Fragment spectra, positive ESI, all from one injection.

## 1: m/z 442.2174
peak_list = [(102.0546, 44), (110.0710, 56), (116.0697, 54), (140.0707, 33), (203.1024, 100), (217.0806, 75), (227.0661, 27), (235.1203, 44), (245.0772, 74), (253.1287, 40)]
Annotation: Fragments with one fitting formula: 116.0697 C5H10NO2+, 102.0546 C4H8NO2+. Elutes at 2.7 min.

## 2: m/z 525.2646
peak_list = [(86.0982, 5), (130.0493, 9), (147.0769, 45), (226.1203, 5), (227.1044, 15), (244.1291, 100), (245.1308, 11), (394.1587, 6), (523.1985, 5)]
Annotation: Ion C23H37N6O8+, likely [M+H]+ of C23H36N6O8; structure open. Likely class: Polypeptides. Elutes at 2.7 min.
Peak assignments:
  394.1587 C18H24N3O7+ (C5H13N3O lost)
  244.1291 C10H18N3O4+
  147.0769 C5H11N2O3+
  130.0493 C5H8NO3+
  86.0982 C5H12N+
Possible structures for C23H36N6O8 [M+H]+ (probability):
  6% CC(C)CC(NC(=O)CNC(=O)C1CCC(=O)N1)C(=O)N1CCCC1C(=O)NC(CCC(N)=O)C(=O)O (in silico)
  4% CCC(C)C(NC(=O)CNC(=O)C1CCC(=O)N1)C(=O)N1CCCC1C(=O)NC(CCC(N)=O)C(=O)O (in silico)
  90% other

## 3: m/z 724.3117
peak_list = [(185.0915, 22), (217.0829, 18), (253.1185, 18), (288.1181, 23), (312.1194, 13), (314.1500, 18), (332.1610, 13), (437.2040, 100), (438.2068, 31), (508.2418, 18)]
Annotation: Ion C31H46N7O13+, likely [M+H]+ of C31H45N7O13; structure open. Likely class: Polypeptides. Elutes at 2.8 min.
Peak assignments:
  314.1500 C17H20N3O3+
  185.0915 C8H13N2O3+
Possible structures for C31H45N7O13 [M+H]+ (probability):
  16% CC(NC(=O)C(CCC(=O)O)NC(=O)C(N)CO)C(=O)N1CCCC1C(=O)NC(CO)C(=O)NC(Cc1ccccc1)C(=O)NC(CO)C(=O)O (in silico)
  4% CC(NC(=O)C(CO)NC(=O)C(N)CCC(=O)O)C(=O)N1CCCC1C(=O)NC(CO)C(=O)NC(Cc1ccccc1)C(=O)NC(CO)C(=O)O (in silico)
  80% other

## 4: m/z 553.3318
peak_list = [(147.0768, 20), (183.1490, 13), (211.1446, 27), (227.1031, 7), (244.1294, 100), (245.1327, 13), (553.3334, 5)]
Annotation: Tentatively CC(C)CC(N)C(=O)N1CCCC1C(=O)NC(C(=O)N1CCCC1C(=O)NC(CCC(N)=O)C(=O)O)C(C)C or a related isomer (C26H44N6O7, [M+H]+). Elutes at 2.8 min.
Peak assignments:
  553.3334 C26H45N6O7+ (precursor)
  244.1294 C10H18N3O4+
  211.1446 C11H19N2O2+
  183.1490 C10H19N2O+
  147.0768 C5H11N2O3+
Possible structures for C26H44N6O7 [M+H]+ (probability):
  54% CC(C)CC(N)C(=O)N1CCCC1C(=O)NC(C(=O)N1CCCC1C(=O)NC(CCC(N)=O)C(=O)O)C(C)C
  7% CCC(C)C(N)C(=O)N1CCCC1C(=O)NC(C(=O)N1CCCC1C(=O)NC(CCC(N)=O)C(=O)O)C(C)C (in silico)
  39% other

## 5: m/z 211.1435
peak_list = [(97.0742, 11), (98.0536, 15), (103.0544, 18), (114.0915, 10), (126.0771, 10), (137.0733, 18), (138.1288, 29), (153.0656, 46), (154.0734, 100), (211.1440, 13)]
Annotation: Tentatively Cyclo(proline-leucine), CC(C)CC1NC(=O)C2CCCN2C1=O or a related isomer (C11H18N2O2, [M+H]+). Likely class: Carboxylic acids and derivatives. Elutes at 2.8 min.
Peak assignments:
  211.1440 C11H19N2O2+ (precursor)
  153.0656 C7H9N2O2+ (C4H10 lost)
  138.1288 C9H16N+ (C2H3NO2 lost)
  114.0915 C6H12NO+ (C5H7NO lost)
  103.0544 C8H7+ (C3H12N2O2 lost)
  97.0742 C5H9N2+ (C6H10O2 lost)
Possible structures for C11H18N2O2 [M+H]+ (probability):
  67% Cyclo(proline-leucine), CC(C)CC1NC(=O)C2CCCN2C1=O
  33% other

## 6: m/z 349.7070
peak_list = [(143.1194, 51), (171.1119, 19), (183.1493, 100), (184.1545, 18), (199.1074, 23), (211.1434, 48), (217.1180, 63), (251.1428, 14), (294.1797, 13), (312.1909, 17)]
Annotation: Fragments with one fitting formula: 143.1194 C7H15N2O+. Elutes at 2.8 min.

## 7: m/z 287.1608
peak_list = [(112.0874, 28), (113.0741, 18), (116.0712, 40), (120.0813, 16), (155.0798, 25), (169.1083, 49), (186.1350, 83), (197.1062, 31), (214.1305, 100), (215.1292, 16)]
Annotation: Fragments with one fitting formula: 116.0712 C5H10NO2+. Tentative formulas, best first: C13H23N2O5+ (79% of fragment height). Elutes at 2.9 min.

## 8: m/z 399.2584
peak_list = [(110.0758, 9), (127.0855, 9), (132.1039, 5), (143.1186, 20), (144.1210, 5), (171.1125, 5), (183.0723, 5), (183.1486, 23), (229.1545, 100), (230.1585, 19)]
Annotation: Best ion formula, uncertain: C19H35N4O5+. Elutes at 2.9 min.
Peak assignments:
  229.1545 C11H21N2O3+ (C8H14N2O2 lost)
  183.1486 C10H19N2O+
  171.1125 C8H15N2O2+
  143.1186 C7H15N2O+
  127.0855 C6H11N2O+
Possible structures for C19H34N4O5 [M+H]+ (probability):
  20% CCC(C)C(NC(=O)C1CCCN1C(=O)C(NC(=O)C(C)N)C(C)C)C(=O)O
  4% CCC(C)C(NC(=O)C1CCCN1C(=O)C(NC(=O)CN)C(C)CC)C(=O)O (in silico)
  76% other

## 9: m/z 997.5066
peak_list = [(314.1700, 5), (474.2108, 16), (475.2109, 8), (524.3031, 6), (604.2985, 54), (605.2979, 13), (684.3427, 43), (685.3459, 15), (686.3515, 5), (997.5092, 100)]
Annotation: Best ion formula, uncertain: C46H69N12O13+. Elutes at 2.9 min.

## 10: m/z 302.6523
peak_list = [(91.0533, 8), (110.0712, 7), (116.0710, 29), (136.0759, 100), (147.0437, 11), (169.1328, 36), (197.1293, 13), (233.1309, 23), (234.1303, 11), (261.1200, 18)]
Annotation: Unassigned. Elutes at 2.9 min.

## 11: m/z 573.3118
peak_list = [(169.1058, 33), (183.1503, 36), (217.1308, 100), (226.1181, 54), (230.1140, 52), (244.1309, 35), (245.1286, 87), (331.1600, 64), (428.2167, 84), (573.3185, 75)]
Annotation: Ion C27H41N8O6+, likely [M+H]+ of C27H40N8O6; structure open. Likely class: Polypeptides. This scan alone may not settle the call. Elutes at 2.9 min.
Peak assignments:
  573.3185 C27H41N8O6+ (precursor)
  226.1181 C10H16N3O3+
  183.1503 C10H19N2O+

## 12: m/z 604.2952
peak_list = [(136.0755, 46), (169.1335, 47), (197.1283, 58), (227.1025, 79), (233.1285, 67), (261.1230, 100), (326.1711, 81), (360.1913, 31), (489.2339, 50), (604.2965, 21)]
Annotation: Likely beta-casochemotide-1, CC(C)C(NC(=O)C1CCCN1C(=O)C(N)Cc1ccc(O)cc1)C(=O)NC(CCC(=O)O)C(=O)N1CCCC1C(=O)O or a close isomer (C29H41N5O9, [M+H]+). Likely class: Polypeptides. Elutes at 2.9 min.
Peak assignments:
  604.2965 C29H42N5O9+ (precursor)
  489.2339 C24H33N4O7+ (C5H9NO2 lost)
  261.1230 C14H17N2O3+
  233.1285 C13H17N2O2+
  227.1025 C10H15N2O4+
  197.1283 C10H17N2O2+
  169.1335 C9H17N2O+
  136.0755 C8H10NO+
Possible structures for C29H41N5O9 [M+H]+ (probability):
  74% beta-casochemotide-1, CC(C)C(NC(=O)C1CCCN1C(=O)C(N)Cc1ccc(O)cc1)C(=O)NC(CCC(=O)O)C(=O)N1CCCC1C(=O)O
  26% other

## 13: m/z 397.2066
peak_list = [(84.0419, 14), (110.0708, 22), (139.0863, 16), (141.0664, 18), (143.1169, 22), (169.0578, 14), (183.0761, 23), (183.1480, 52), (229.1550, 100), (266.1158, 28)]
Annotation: Ion C18H29N4O6+, likely [M+H]+ of C18H28N4O6; structure open. This scan alone may not settle the call. Elutes at 2.9 min.
Peak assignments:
  229.1550 C11H21N2O3+ (C7H8N2O3 lost)
  183.1480 C10H19N2O+
  183.0761 C8H11N2O3+
  143.1169 C7H15N2O+
  141.0664 C6H9N2O2+
  139.0863 C7H11N2O+
  110.0708 C5H8N3+

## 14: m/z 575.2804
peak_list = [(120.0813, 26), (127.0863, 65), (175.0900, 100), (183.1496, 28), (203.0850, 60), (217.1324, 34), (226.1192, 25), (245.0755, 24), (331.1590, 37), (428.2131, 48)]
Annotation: Ion C27H39N6O8+, likely [M+H]+ of C27H38N6O8; structure open. Elutes at 2.9 min.
Peak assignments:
  226.1192 C10H16N3O3+
  217.1324 C13H17N2O+
  203.0850 C16H11+
  183.1496 C10H19N2O+
  127.0863 C6H11N2O+
  120.0813 C8H10N+
Possible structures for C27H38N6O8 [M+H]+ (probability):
  14% CC(NC(=O)CNC(=O)C1CCCN1C(=O)C1CCCN1C(=O)C(N)Cc1ccccc1)C(=O)NC(CO)C(=O)O (in silico)
  7% NC(=O)CCC(NC(=O)C1CCCN1C(=O)C1CCCN1C(=O)C(N)Cc1ccccc1)C(=O)NC(CO)C(=O)O
  79% other

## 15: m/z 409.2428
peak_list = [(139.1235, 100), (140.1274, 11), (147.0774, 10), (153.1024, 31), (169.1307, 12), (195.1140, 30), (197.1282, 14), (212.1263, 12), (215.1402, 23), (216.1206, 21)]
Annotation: Fragments with one fitting formula: 139.1235 C8H15N2+. Elutes at 2.9 min.

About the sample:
MS platform: maXis
Run details: treatment: Tyrosocholic acid; time: 0 h; setting: bioreactor
Title: Bile Acid Bioreactor Samples
